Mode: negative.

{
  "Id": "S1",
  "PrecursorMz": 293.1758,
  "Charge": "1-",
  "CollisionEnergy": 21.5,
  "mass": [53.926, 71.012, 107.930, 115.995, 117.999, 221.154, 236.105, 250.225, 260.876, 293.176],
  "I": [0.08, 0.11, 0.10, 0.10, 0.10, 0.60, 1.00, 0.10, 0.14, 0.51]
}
Composition C17H25O4-; not identified further. This scan alone may not settle the call. Estimated probability 0.96. It comes off at 9.6 min.
Assigned peaks: 293.176: precursor | 236.105: C13H16O4-• | 221.154: C14H21O2- loss of C3H4O2

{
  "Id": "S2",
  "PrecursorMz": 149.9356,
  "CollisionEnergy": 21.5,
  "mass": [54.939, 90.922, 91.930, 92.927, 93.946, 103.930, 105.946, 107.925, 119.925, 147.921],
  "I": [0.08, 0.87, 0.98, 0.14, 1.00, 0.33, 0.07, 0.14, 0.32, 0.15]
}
Likely inorganic or metal-containing ion. Estimated probability 0.80. It comes off at 9.6 min.

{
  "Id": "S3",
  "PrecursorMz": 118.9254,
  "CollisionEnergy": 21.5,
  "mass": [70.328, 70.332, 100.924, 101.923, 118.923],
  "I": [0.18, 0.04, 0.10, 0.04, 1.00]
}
Likely inorganic or metal-containing ion. This scan alone may not settle the call. Estimated probability 0.78. The spectrum may be mixed. It comes off at 9.6 min.

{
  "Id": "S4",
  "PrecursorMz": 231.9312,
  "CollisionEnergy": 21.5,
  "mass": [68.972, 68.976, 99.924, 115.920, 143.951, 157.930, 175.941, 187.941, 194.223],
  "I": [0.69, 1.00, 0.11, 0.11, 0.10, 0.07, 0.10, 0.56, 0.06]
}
Likely inorganic or metal-containing ion. This scan alone may not settle the call. Estimated probability 0.78. It comes off at 9.6 min.

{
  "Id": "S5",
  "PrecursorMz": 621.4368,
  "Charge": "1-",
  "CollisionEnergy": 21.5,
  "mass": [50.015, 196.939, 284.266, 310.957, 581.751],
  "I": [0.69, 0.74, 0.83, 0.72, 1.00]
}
Best ion formula, uncertain: C36H61O8-. Much of the strong signal is not assigned to this ion. It comes off at 9.6 min.

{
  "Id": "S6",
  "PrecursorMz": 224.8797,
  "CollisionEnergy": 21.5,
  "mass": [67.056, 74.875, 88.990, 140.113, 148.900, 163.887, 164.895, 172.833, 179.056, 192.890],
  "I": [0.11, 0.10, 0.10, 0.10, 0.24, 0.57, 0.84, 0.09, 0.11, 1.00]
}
Likely inorganic or metal-containing ion. Estimated probability 0.80. It comes off at 9.6 min.

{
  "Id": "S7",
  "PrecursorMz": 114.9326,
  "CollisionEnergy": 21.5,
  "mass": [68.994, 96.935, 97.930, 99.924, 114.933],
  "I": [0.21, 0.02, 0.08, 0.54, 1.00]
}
Likely inorganic or metal-containing ion. This scan alone may not settle the call. Estimated probability 0.78. It comes off at 9.6 min.

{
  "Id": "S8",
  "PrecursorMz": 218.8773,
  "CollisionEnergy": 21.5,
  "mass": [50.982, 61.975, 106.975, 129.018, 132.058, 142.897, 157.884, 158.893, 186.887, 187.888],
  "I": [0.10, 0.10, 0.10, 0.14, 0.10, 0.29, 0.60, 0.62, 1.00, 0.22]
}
Likely inorganic or metal-containing ion. Estimated probability 0.80. It comes off at 9.6 min.

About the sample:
Organism or sample type: Solanum lycopersicum
Mass spectrometer: Thermo Q Exactive Plus Orbitrap
Extract: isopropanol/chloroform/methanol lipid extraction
Treatment: hypoxia (48 h waterlogging)
Strain: Moneymaker
Material: roots
Method: C30 reversed phase, negative mode
Sample: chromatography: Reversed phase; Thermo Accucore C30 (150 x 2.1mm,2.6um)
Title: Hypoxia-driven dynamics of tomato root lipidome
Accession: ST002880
